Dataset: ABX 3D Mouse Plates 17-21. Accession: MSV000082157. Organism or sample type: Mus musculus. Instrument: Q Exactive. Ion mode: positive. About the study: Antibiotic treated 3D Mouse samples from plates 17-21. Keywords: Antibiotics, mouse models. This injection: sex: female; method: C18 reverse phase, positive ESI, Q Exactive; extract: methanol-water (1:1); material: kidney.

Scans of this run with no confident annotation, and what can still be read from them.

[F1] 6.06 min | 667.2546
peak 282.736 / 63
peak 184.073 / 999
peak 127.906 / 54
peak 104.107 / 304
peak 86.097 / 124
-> Small ions: 104.107 C5H14NO+, 86.097 C5H12N+. Possible markers: 104.107 (choline). Formula: undetermined. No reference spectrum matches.

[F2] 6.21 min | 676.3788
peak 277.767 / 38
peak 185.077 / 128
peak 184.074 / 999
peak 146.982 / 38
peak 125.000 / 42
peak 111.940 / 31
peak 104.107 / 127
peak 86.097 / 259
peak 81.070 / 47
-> Small ions: 104.107 C5H14NO+, 86.097 C5H12N+. Candidate ion formulas, none certain: C33H55N3NaO10+, score 0.28. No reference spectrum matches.

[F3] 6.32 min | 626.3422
peak 567.266 / 55
peak 444.283 / 35
peak 443.278 / 210
peak 281.036 / 31
peak 223.030 / 29
peak 200.187 / 26
peak 191.188 / 30
peak 186.079 / 39
peak 185.077 / 185
peak 184.073 / 999
peak 150.177 / 29
peak 146.982 / 166 (C2H5NaO4P+)
peak 125.000 / 66
peak 91.915 / 31
peak 86.097 / 434 (C5H12N+)
peak 80.962 / 26
-> Best ion formula, uncertain: C30H54NNaO9P+. Class: Glycerophospholipids. Estimated probability 0.83.

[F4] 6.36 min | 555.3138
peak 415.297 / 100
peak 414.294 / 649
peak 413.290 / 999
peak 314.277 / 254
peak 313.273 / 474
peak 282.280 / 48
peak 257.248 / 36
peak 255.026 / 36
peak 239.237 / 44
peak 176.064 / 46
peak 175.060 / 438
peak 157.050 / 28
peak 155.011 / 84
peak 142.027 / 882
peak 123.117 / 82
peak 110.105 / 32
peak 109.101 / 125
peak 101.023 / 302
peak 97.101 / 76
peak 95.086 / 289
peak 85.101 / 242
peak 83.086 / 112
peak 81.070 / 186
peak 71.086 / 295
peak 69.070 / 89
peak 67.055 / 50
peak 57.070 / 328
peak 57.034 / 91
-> Losses from the precursor: C2H8NO4P to 414.294. Small ions: 123.117 C9H15+, 109.101 C8H13+, 101.023 C4H5O3+, 97.101 C7H13+, 95.086 C7H11+, 85.101 C6H13+, 83.086 C6H11+, 81.070 C6H9+, 71.086 C5H11+, 69.070 C5H9+, 57.070 C4H9+, 57.034 C3H5O+. Formula: undetermined. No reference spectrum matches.

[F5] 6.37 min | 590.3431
peak 547.266 / 46
peak 531.271 / 33
peak 449.288 / 62
peak 407.277 / 42
peak 345.886 / 27
peak 337.274 / 123 (C21H37O3+)
peak 184.073 / 999 (C5H15NO4P+)
peak 146.982 / 29
peak 125.000 / 28
peak 120.966 / 26
peak 113.853 / 25
peak 104.107 / 54 (C5H14NO+)
peak 91.911 / 28
peak 86.097 / 165 (C5H12N+)
peak 72.077 / 27
peak 71.086 / 27
peak 68.014 / 23
-> Best ion formula, uncertain: C29H53NO9P+.

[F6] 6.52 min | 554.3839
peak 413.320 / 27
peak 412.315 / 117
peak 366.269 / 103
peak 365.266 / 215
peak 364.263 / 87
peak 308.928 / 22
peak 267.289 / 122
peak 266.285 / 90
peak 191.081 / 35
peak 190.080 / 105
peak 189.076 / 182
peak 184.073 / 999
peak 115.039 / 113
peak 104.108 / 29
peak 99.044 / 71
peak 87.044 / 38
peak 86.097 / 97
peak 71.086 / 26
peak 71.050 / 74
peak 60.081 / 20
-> Small ions: 115.039 C5H7O3+, 99.044 C5H7O2+, 86.097 C5H12N+, 71.050 C4H7O+. Formula: undetermined. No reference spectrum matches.

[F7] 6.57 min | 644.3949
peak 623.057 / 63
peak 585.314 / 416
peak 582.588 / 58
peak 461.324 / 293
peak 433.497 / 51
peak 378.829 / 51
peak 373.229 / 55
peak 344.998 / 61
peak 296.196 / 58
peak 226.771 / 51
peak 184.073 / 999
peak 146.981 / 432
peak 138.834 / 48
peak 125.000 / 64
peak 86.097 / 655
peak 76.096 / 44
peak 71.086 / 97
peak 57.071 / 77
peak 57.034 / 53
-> Small ions: 86.097 C5H12N+, 71.086 C5H11+, 57.071 C4H9+. Formula: undetermined. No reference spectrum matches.

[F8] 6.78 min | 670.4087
peak 627.123 / 40
peak 611.330 / 147
peak 487.338 / 129 (C23H52O8P+)
peak 226.764 / 33
peak 184.073 / 999 (C5H15NO4P+)
peak 146.982 / 214
peak 125.000 / 41 (C2H6O4P+)
peak 86.097 / 412 (C5H12N+)
peak 83.086 / 47 (C6H11+)
peak 70.885 / 24
-> Best ion formula, uncertain: C35H61NO9P+. Another ion of the same compound would help confirm this. Estimated probability 0.52.

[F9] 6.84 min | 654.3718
peak 595.304 / 83
peak 471.308 / 325
peak 184.074 / 999
peak 167.985 / 48
peak 146.982 / 892 (C2H5NaO4P+)
peak 133.942 / 51
peak 120.083 / 55
peak 93.071 / 53 (C7H9+)
peak 86.097 / 469 (C5H12N+)
peak 70.901 / 46
peak 50.918 / 51
-> Best ion formula, uncertain: C32H58NNaO9P+. Another ion of the same compound would help confirm this. Estimated probability 0.57.

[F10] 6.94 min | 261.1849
peak 261.185 / 974 (precursor)
peak 243.211 / 377
peak 243.174 / 97 (C17H23O+ loss of H2O)
peak 203.179 / 265 (C15H23+ loss of C2H2O2)
peak 201.164 / 129 (C15H21+ loss of C2H4O2)
peak 177.127 / 128 (C12H17O+ loss of C5H8O)
peak 173.133 / 135 (C13H17+ loss of C4H8O2)
peak 163.112 / 785 (C11H15O+ loss of C6H10O)
peak 159.117 / 128 (C12H15+)
peak 151.112 / 335 (C10H15O+)
peak 149.132 / 136 (C11H17+)
peak 147.117 / 131 (C11H15+)
peak 147.081 / 318 (C10H11O+)
peak 145.101 / 372 (C11H13+)
peak 135.117 / 303 (C10H15+)
peak 133.101 / 244 (C10H13+)
peak 131.086 / 92 (C10H11+)
peak 121.101 / 112 (C9H13+)
peak 119.086 / 242 (C9H11+)
peak 109.101 / 141 (C8H13+)
peak 107.086 / 212 (C8H11+)
peak 99.081 / 877 (C6H11O+)
peak 95.086 / 248 (C7H11+)
peak 93.070 / 336 (C7H9+)
peak 81.070 / 235 (C6H9+)
peak 79.055 / 125 (C6H7+)
peak 71.086 / 999 (C5H11+)
peak 69.070 / 107 (C5H9+)
-> A weak lead: FA 17:4;O, C17H26O3, [M+H-H2O]+. Estimated probability 0.64.

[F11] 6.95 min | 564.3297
peak 423.309 / 34
peak 365.267 / 45
peak 364.261 / 419 (C18H39NO4P+)
peak 266.284 / 283 (C18H36N+)
peak 210.968 / 26
peak 201.112 / 49 (C10H17O4+)
peak 201.076 / 999 (C9H13O5+)
peak 184.073 / 99 (C5H15NO4P+)
peak 171.018 / 25
peak 159.065 / 25
peak 127.039 / 599 (C6H7O3+)
peak 121.140 / 24
peak 109.101 / 25
peak 99.044 / 511 (C5H7O2+)
peak 95.086 / 22
peak 84.081 / 31
peak 81.070 / 84 (C6H9+)
peak 66.011 / 21
peak 57.034 / 36
-> A weak lead: PE O-22:3;O2, C27H50NO9P, [M+H]+. Estimated probability 0.67.

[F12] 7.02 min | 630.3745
peak 630.370 / 181 (precursor)
peak 572.307 / 86
peak 571.301 / 929 (C27H49NaO9P+ loss of C3H9N)
peak 489.364 / 52
peak 448.312 / 51
peak 447.307 / 817 (C25H44NaO5+)
peak 422.792 / 46
peak 209.861 / 48
peak 198.116 / 45
peak 184.073 / 218
peak 146.982 / 797 (C2H5NaO4P+)
peak 109.065 / 210 (C7H9O+)
peak 105.070 / 41 (C8H9+)
peak 99.044 / 52 (C5H7O2+)
peak 86.097 / 999 (C5H12N+)
peak 85.101 / 106 (C6H13+)
peak 85.029 / 37
peak 83.963 / 36
peak 81.070 / 80 (C6H9+)
peak 79.055 / 45 (C6H7+)
peak 71.086 / 292 (C5H11+)
peak 71.073 / 45
peak 57.070 / 277 (C4H9+)
peak 57.034 / 52 (C3H5O+)
-> A weak lead: PC 22:1;O, C30H58NO9P, [M+Na]+. Estimated probability 0.63.

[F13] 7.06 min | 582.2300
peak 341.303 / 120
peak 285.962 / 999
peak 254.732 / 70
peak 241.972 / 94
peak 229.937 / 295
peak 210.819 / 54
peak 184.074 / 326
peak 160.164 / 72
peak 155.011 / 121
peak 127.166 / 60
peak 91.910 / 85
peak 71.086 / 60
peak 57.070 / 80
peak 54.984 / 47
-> Small ions: 71.086 C5H11+, 57.070 C4H9+. Formula: undetermined. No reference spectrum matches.

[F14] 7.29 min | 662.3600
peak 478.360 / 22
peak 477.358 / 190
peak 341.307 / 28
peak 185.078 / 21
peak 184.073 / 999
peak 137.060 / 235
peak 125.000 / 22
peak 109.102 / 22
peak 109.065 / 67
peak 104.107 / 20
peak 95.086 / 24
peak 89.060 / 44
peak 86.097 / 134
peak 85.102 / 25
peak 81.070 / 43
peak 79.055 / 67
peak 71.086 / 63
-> Small ions: 109.065 C7H9O+, 86.097 C5H12N+, 79.055 C6H7+. Formula: undetermined. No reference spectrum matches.

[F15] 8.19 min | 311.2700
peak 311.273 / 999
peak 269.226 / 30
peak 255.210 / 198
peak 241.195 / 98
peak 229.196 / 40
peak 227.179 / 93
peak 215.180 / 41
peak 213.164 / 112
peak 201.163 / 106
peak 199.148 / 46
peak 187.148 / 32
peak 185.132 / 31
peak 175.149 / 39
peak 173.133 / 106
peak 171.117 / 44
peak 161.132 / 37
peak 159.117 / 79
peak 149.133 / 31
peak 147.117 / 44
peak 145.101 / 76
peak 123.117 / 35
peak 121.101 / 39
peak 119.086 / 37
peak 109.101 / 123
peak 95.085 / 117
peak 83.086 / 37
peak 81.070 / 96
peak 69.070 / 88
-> Small ions: 161.132 C12H17+, 147.117 C11H15+, 123.117 C9H15+, 121.101 C9H13+, 119.086 C9H11+, 109.101 C8H13+, 95.085 C7H11+, 83.086 C6H11+, 81.070 C6H9+, 69.070 C5H9+. Formula: undetermined. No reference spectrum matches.

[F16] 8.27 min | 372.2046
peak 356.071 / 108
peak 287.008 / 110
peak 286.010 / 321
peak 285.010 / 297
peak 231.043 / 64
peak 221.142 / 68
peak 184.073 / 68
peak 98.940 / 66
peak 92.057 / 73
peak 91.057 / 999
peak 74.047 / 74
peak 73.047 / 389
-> Reads as metal adduct ion. Estimated probability 0.93.

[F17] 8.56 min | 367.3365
peak 367.336 / 999 (precursor)
peak 302.026 / 65
peak 201.195 / 66
peak 159.117 / 259 (C12H15+)
peak 147.117 / 110 (C11H15+)
peak 145.101 / 231 (C11H13+)
peak 131.085 / 73 (C10H11+)
peak 119.086 / 78 (C9H11+)
peak 109.102 / 131 (C8H13+)
peak 107.085 / 69 (C8H11+)
peak 97.101 / 91 (C7H13+)
peak 95.085 / 108 (C7H11+)
peak 93.070 / 84 (C7H9+)
peak 81.070 / 88 (C6H9+)
peak 80.100 / 70
peak 79.001 / 53
peak 71.086 / 65 (C5H11+)
peak 69.070 / 63 (C5H9+)
peak 57.070 / 93 (C4H9+)
-> Likely 4beta-hydroxy-cholesterol (LMST01010014), CC(C)CCCC(C)C1CCC2C3CC=C4C(O)C(O)CCC4(C)C3CCC12C or a close isomer (C27H46O2, [M+H-2H2O]+). Class: Steroids and steroid derivatives. Estimated probability 0.76.
Ranked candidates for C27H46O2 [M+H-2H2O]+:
  4beta-hydroxy-cholesterol (LMST01010014), CC(C)CCCC(C)C1CCC2C3CC=C4C(O)C(O)CCC4(C)C3CCC12C, p=44%
  7alpha-Hydroxycholesterol, CC(C)CCCC(C)C1CCC2C3C(O)C=C4CC(O)CCC4(C)C3CCC12C, p=15%
  CC(C)CCCC(C)C1CCC2C3C=CC4(O)CC(O)CCC4(C)C3CCC12C, p=8%
  CC(C)CCCC(C)C1CCC2C3CC(O)C4=CC(O)CCC4(C)C3CCC12C, p=5%
  CC(C)CCCC(C)C1CCC2C3CC=C4CC(O)CCC4(C)C3C(O)CC12C, p=4%
  not listed, p=24%

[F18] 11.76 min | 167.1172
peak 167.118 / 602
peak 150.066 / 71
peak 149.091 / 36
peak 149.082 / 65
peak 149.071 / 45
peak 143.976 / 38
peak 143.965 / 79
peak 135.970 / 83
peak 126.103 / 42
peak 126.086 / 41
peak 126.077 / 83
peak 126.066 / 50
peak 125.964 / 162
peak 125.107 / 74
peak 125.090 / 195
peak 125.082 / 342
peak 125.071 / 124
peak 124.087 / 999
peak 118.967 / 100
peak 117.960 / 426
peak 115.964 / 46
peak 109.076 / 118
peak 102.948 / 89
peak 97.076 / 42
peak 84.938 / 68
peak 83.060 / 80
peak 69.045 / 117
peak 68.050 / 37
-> Losses from the precursor: C3H6 to 125.071. Small ions: 125.107 C7H13N2+, 125.082 C5H9N4+, 125.071 C6H9N2O+, 124.087 C6H10N3+, 109.076 C6H9N2+, 83.060 C4H7N2+, 69.045 C3H5N2+. Formula: undetermined. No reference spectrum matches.

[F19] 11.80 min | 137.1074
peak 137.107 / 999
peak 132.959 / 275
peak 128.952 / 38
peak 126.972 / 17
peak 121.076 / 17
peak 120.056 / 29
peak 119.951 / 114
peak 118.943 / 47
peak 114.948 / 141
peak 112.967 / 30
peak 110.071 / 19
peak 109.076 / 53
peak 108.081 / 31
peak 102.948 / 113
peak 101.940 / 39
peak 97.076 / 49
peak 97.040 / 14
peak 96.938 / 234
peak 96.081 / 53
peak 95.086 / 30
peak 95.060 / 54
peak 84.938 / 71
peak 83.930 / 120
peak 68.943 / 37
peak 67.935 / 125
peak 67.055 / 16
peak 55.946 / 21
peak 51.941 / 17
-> Best ion formula, uncertain: C8H13N2+. This spectrum alone may not be enough to confirm it.
